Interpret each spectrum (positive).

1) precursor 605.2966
++++ [over 70%] | 180.1004 [C10H14NO2+]	303.1689 [C17H23N2O3+]
+++ [30 to 70%] | 243.1110 [C14H15N2O2+]
++ [10 to 30%] | 255.1126	301.1173	301.1525 [C17H21N2O3+]	303.1351	304.1707	480.2152 [C31H30NO4+]	605.2975 [precursor]
-> Ion formula probably C33H41N4O7+. RT 290 s.

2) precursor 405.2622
++++ [over 70%] | 387.2523 [C24H35O4+ (loss of H2O)]
+++ [30 to 70%] | 351.2295 [C24H31O2+ (loss of 3 H2O)]	353.2408	369.2395 [C24H33O3+ (loss of 2 H2O)]	371.2536	405.2640 [precursor]
++ [10 to 30%] | 145.1034	333.2186 [C24H29O+ (loss of H8O4)]	388.2513	389.2706
-> C24H37O5+; most likely C24H36O5 as [M+H]+. No structure assigned. Class: Steroids and steroid derivatives. RT 291 s.
Structure candidates for C24H36O5 [M+H]+, most likely first: 3alpha-Hydroxy-1,7-dioxo-5beta-cholan-24-oic Acid, CC(CCC(=O)O)C1CCC2C3C(=O)CC4CC(O)CC(=O)C4(C)C3CCC12C 5%; CC(CCC(=O)O)C1CCC2C3C(=O)C(O)C4CC(=O)CCC4(C)C3CCC12C 5%; something else 90%

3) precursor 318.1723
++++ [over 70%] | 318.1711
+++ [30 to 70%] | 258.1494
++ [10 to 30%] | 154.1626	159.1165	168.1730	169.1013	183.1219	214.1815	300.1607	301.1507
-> Ion formula probably C18H24NO4+. A better scan would help confirm this. RT 291 s.

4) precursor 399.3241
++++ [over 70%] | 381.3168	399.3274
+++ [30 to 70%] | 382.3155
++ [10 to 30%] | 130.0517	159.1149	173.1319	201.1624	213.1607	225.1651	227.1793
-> Ion formula probably C27H43O2+. RT 292 s.

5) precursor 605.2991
++++ [over 70%] | 180.1010 [C10H14NO2+]	303.1682 [C17H23N2O3+]
+++ [30 to 70%] | 166.0871	291.1690 [C16H23N2O3+]	303.1343	605.2938 [precursor]
++ [10 to 30%] | 181.1032	243.1107 [C14H15N2O2+]	293.1870	304.1656
-> C33H41N4O7+; most likely C33H40N4O7 as [M+H]+. No structure assigned. Class: Tetrapyrroles and derivatives. A better scan would help confirm this. RT 292 s.

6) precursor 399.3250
++++ [over 70%] | 381.3151 [C27H41O+ (loss of H2O)]	399.3235 [precursor]
++ [10 to 30%] | 133.0992 [C10H13+]	157.1051	159.1172 [C12H15+]	363.3017 [C27H39+ (loss of 2 H2O)]	382.3140
+ [up to 10%] | 109.1068	227.1746	364.3051
-> Ion formula probably C27H43O2+. Class: Steroids and steroid derivatives. RT 292 s.
Structure candidates, most likely first: Calcitriol, C=C1C(=CC=C2CCCC3(C)C2CCC3C(C)CCCC(C)(C)O)CC(O)CC1O as [M+H-H2O]+ 25%; Secalciferol, C=C1CCC(O)CC1=CC=C1CCCC2(C)C1CCC2C(C)CCC(O)C(C)(C)O as [M+H-H2O]+ 18%; Tacalcitol, C=C1C(=CC=C2CCCC3(C)C2CCC3C(C)CCC(O)C(C)C)CC(O)CC1O as [M+H-H2O]+ 8%; CC(C)CC=CC(C)C1CCC2C3=CC4OC45CC(O)CCC5(C)C3CCC21C as [M+H]+ 6%; something else 43%

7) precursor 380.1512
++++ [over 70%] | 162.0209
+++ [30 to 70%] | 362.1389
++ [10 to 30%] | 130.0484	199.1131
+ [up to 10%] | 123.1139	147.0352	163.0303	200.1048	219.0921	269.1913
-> Losses from the precursor: H2O to 362.1389. RT 294 s.

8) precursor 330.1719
++++ [over 70%] | 225.1298 [C13H21OS+]	330.1718 [precursor]
++ [10 to 30%] | 139.0224	141.1261 [C9H17O+]	208.1662 [C13H22NO+]	209.1532 [C13H21O2+]	226.1330	226.1790 [C13H24NO2+]	270.1517 [C14H24NO2S+ (loss of C2H4O2)]	312.1599 [C16H26NO3S+ (loss of H2O)]
-> C16H28NO4S+; most likely C16H27NO4S as [M+H]+. No structure assigned. Class: Carboxylic acids and derivatives. RT 295 s.

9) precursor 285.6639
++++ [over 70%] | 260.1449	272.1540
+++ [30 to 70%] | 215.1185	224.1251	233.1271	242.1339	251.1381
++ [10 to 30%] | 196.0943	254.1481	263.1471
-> Not annotated. RT 295 s.

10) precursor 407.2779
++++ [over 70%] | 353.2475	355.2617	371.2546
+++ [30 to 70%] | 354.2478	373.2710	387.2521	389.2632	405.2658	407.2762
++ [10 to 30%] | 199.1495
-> The ion is C24H39O5+. RT 295 s.

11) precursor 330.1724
++++ [over 70%] | 225.1290 [C13H21OS+]	330.1714 [precursor]
+++ [30 to 70%] | 208.1688 [C13H22NO+]
++ [10 to 30%] | 88.0402 [C3H6NO2+]	122.0254 [C3H8NO2S+]	141.1262 [C9H17O+]	209.1531 [C13H21O2+]	266.1555 [C15H24NOS+ (loss of CH2O2 + H2O)]	312.1640 [C16H26NO3S+ (loss of H2O)]	313.1541
-> C16H28NO4S+; most likely C16H27NO4S as [M+H]+. No structure assigned. Class: Carboxylic acids and derivatives. RT 296 s.

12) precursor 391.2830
++++ [over 70%] | 355.2612 [C24H35O2+ (loss of 2 H2O)]
+++ [30 to 70%] | 373.2720 [C24H37O3+ (loss of H2O)]
++ [10 to 30%] | 159.1158 [C12H15+]	161.1310 [C12H17+]	337.2517 [C24H33O+ (loss of 3 H2O)]	356.2654	374.2755
+ [up to 10%] | 135.1156 [C10H15+]	147.1161 [C11H15+]	391.2848 [precursor]
-> Tentatively cholic acid, CC(CCC(=O)O)C1CCC2C3C(O)CC4CC(O)CCC4(C)C3CC(O)C12C or a related isomer (C24H40O5, [M+H-H2O]+). Class: Steroids and steroid derivatives. RT 298 s.
Structure candidates, most likely first: 3beta-Hydroxy-11-oxo-5beta-cholan-24-oic Acid, CC(CCC(=O)O)C1CCC2C3CCC4CC(O)CCC4(C)C3C(=O)CC12C as [M+H]+ 6%; cholic acid, CC(CCC(=O)O)C1CCC2C3C(O)CC4CC(O)CCC4(C)C3CC(O)C12C as [M+H-H2O]+ 4%; 3a,7k-chenodeoxy-cholic-acid, CC(CCC(=O)O)C1CCC2C3C(=O)CC4CC(O)CCC4(C)C3CCC12C as [M+H]+ 4%; something else 86%

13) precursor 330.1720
++++ [over 70%] | 330.1693 [precursor]
+++ [30 to 70%] | 208.1696 [C13H22NO+]	209.1540 [C13H21O2+]	225.1288 [C13H21OS+]	312.1605 [C16H26NO3S+ (loss of H2O)]
++ [10 to 30%] | 141.1280 [C9H17O+]	200.1508	232.1645	266.1398	328.1550
-> Ion formula probably C16H28NO4S+. A better scan would help confirm this. RT 300 s.

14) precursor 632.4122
++++ [over 70%] | 355.2598 [C24H35O2+]	447.2436	632.4130 [precursor]
+++ [30 to 70%] | 373.2719 [C24H37O3+]	429.2312	465.2539
++ [10 to 30%] | 356.2676	411.2152	466.2506	614.4075 [C36H56NO7+ (loss of H2O)]
-> Ion formula probably C36H58NO8+. A better scan would help confirm this. RT 300 s.

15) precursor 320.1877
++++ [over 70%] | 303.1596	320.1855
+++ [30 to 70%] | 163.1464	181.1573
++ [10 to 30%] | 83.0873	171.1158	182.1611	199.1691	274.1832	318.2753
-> Formula candidates: C18H26NO4+ 0.67; C15H30NO4S+ 0.33. Under C18H26NO4+: fragments: 303.1596 C18H23O4+, 199.1691 C12H23O2+, 181.1573 C12H21O+, 171.1158 C13H15+, 163.1464 C12H19+. Losses from the precursor: NH3 to 303.1596. RT 301 s.

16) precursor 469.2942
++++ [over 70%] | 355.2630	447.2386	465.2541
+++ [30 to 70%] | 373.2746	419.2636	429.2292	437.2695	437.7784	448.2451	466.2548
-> No annotation. RT 301 s.

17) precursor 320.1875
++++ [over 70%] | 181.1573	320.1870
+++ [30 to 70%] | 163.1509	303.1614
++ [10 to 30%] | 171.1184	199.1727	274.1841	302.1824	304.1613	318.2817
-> Losses from the precursor: NH3 to 303.1614. RT 302 s.

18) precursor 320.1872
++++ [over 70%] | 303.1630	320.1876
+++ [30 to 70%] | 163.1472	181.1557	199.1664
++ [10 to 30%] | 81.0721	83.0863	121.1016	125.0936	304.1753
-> Formula candidates: C15H30NO4S+ 0.29. Small ions: 121.1016 C9H13+, 83.0863 C6H11+. RT 303 s.

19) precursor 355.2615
++++ [over 70%] | 355.2610 [precursor]
+++ [30 to 70%] | 353.2462
++ [10 to 30%] | 159.1162 [C12H15+]	245.1518 [C16H21O2+]	335.2355
+ [up to 10%] | 145.0998 [C11H13+]	161.1302 [C12H17+]	199.1474 [C15H19+]	271.1681 [C18H23O2+ (loss of C6H12)]	337.2541 [C24H33O+ (loss of H2O)]
-> The ion is C24H35O2+. Class: Steroids and steroid derivatives. RT 306 s.

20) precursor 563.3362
++++ [over 70%] | 563.3348
++ [10 to 30%] | 438.3201
+ [up to 10%] | 85.0281 [C4H5O2+]	121.1020 [C9H13+]	126.0211 [C2H8NO3S+]	144.1023 [C7H14NO2+]	277.2113 [C13H29N2O4+]	379.2477	439.3222	561.3326
-> Ion formula probably C27H51N2O8S+. RT 307 s.
Structure candidates for C27H50N2O8S [M+H]+, most likely first: C[N+](C)(C)CC(CC(=O)[O-])OC(=O)CCCCCCCC=CCCCCCCCC(=O)NCCS(=O)(=O)O (in silico) 18%; something else 82%

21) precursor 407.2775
++++ [over 70%] | 353.2466 [C24H33O2+ (loss of 3 H2O)]	371.2567 [C24H35O3+ (loss of 2 H2O)]	389.2671 [C24H37O4+ (loss of H2O)]
+++ [30 to 70%] | 407.2809 [precursor]
++ [10 to 30%] | 213.1601	307.2395 [C23H31+]	335.2380 [C24H31O+ (loss of H8O4)]	354.2462	372.2620	390.2711
-> [M+H]+ of C24H38O5; best candidate, uncertain: 3-alpha-7-beta-12-keto, CC(CCC(=O)O)C1CCC2C3C(O)CC4CC(O)CCC4(C)C3CC(=O)C12C. Class: Steroids and steroid derivatives. RT 308 s.
Structure candidates for C24H38O5 [M+H]+, most likely first: 3-alpha-7-beta-12-keto, CC(CCC(=O)O)C1CCC2C3C(O)CC4CC(O)CCC4(C)C3CC(=O)C12C 56%; 3alpha,12beta-Dihydroxy-11-oxo-5beta-cholan-24-oic Acid, CC(CCC(=O)O)C1CCC2C3CCC4CC(O)CCC4(C)C3C(=O)C(O)C12C 5%; CC(CCC(=O)O)C1CC(=O)C2C3CCC4CC(O)CCC4(C)C3CC(O)C12C 4%; something else 35%

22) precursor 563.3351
++++ [over 70%] | 563.3358 [precursor]
++ [10 to 30%] | 126.0219 [C2H8NO3S+]	438.3216
+ [up to 10%] | 135.1170 [C10H15+]	277.2154	379.2419	384.2163 [C20H34NO4S+]	437.3379	439.3201	440.3292
-> Ion formula probably C27H51N2O8S+. A better scan would help confirm this. RT 308 s.
Structure candidates for C27H50N2O8S [M+H]+, most likely first: C[N+](C)(C)CC(CC(=O)[O-])OC(=O)CCCCCCCC=CCCCCCCCC(=O)NCCS(=O)(=O)O (in silico) 14%; something else 86%

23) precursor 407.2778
++++ [over 70%] | 353.2474 [C24H33O2+ (loss of 3 H2O)]	371.2508	389.2669 [C24H37O4+ (loss of H2O)]
+++ [30 to 70%] | 390.2713	407.2751 [precursor]
++ [10 to 30%] | 213.1638 [C16H21+]	335.2332 [C24H31O+ (loss of H8O4)]	354.2484	355.2564	372.2652
-> [M+H]+ of C24H38O5; best candidate, uncertain: 3-alpha-7-beta-12-keto, CC(CCC(=O)O)C1CCC2C3C(O)CC4CC(O)CCC4(C)C3CC(=O)C12C. Class: Steroids and steroid derivatives. RT 309 s.
Structure candidates for C24H38O5 [M+H]+, most likely first: 3-alpha-7-beta-12-keto, CC(CCC(=O)O)C1CCC2C3C(O)CC4CC(O)CCC4(C)C3CC(=O)C12C 54%; 3alpha,12beta-Dihydroxy-11-oxo-5beta-cholan-24-oic Acid, CC(CCC(=O)O)C1CCC2C3CCC4CC(O)CCC4(C)C3C(=O)C(O)C12C 5%; CC(CCC(=O)O)C1CC(=O)C2C3CCC4CC(O)CCC4(C)C3CC(O)C12C 4%; something else 37%

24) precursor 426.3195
++++ [over 70%] | 355.2622 [C24H35O2+ (loss of H9NO3)]	373.2741 [C24H37O3+ (loss of 2 H2O + NH3)]
+++ [30 to 70%] | 371.2549	391.2828 [C24H39O4+ (loss of H2O + NH3)]
++ [10 to 30%] | 173.1312 [C13H17+]	199.1482 [C15H19+]	353.2403	374.2795	389.2647	392.2835
-> Ion formula probably C24H44NO5+. Class: Steroids and steroid derivatives. RT 314 s.
Structure candidates for C24H40O5 [M+NH4]+, most likely first: cholic acid, CC(CCC(=O)O)C1CCC2C3C(O)CC4CC(O)CCC4(C)C3CC(O)C12C 16%; 1,3,12-Trihydroxycholan-24-oic acid, CC(CCC(=O)O)C1CCC2C3CCC4CC(O)CC(O)C4(C)C3CC(O)C12C 3%; something else 81%

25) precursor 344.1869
++++ [over 70%] | 344.1878 [precursor]
++ [10 to 30%] | 147.1156 [C11H15+]	163.1489	223.1667 [C14H23O2+]	327.1605 [C17H27O4S+ (loss of NH3)]
+ [up to 10%] | 83.0509	121.0991 [C9H13+]	145.1047 [C8H17S+]	161.1257	187.1479 [C14H19+]
-> C17H30NO4S+; most likely C17H29NO4S as [M+H]+. No structure assigned. A better scan would help confirm this. RT 317 s.

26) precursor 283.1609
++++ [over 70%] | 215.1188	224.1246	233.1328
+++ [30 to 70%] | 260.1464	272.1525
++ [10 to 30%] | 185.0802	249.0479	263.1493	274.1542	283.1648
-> Ion formula probably C12H24N2NaO4+. A better scan would help confirm this. Much of the strong signal is not assigned to this ion. RT 317 s.

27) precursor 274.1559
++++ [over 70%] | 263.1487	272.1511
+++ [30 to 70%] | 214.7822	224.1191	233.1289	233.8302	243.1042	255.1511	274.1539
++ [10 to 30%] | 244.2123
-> No confident match or formula. RT 318 s.

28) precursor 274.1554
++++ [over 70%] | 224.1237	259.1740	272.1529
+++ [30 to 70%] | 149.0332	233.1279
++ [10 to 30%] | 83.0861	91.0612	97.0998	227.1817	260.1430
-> Small ions: 97.0998 C7H13+, 83.0861 C6H11+. RT 319 s.

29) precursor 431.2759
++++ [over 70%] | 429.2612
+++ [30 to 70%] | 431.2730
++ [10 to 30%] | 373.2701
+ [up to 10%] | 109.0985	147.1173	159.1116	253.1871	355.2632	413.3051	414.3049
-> Ion formula probably C24H40NaO5+. RT 319 s.

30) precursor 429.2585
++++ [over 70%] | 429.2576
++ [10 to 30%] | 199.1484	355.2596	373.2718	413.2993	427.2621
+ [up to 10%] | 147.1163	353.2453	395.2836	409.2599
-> The ion is C24H38NaO5+. Another ion of the same compound would help confirm this. RT 320 s.

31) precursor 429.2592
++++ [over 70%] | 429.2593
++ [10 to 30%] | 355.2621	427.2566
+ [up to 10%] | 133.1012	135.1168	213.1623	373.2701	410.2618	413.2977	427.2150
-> Ion formula probably C24H38NaO5+. A better scan would help confirm this. RT 321 s.

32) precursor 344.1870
++++ [over 70%] | 344.1867 [precursor]
+++ [30 to 70%] | 223.1680 [C14H23O2+]	239.1451 [C14H23OS+]
++ [10 to 30%] | 155.1427 [C10H19O+]	222.1836 [C14H24NO+]	280.1704 [C16H26NOS+ (loss of CH2O2 + H2O)]	326.1771 [C17H28NO3S+ (loss of H2O)]
+ [up to 10%] | 122.0269 [C3H8NO2S+]	240.1935 [C14H26NO2+]	327.1648
-> C17H30NO4S+; most likely C17H29NO4S as [M+H]+. No structure assigned. RT 322 s.

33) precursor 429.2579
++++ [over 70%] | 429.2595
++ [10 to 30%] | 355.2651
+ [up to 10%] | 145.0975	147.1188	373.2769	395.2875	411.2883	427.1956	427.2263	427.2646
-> Ion formula probably C24H38NaO5+. Another ion of the same compound would help confirm this. RT 322 s.

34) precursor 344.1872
++++ [over 70%] | 239.1451 [C14H23OS+]	344.1864 [precursor]
+++ [30 to 70%] | 222.1833 [C14H24NO+]	223.1678 [C14H23O2+]	326.1772 [C17H28NO3S+ (loss of H2O)]
++ [10 to 30%] | 155.1423 [C10H19O+]	240.1471	258.1507 [C13H24NO2S+ (loss of C4H6O2)]	327.1672
+ [up to 10%] | 139.0200 [C7H7OS+]
-> C17H30NO4S+; most likely C17H29NO4S as [M+H]+. No structure assigned. RT 323 s.

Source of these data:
Organism: Mus musculus
MS platform: maXis
Preparation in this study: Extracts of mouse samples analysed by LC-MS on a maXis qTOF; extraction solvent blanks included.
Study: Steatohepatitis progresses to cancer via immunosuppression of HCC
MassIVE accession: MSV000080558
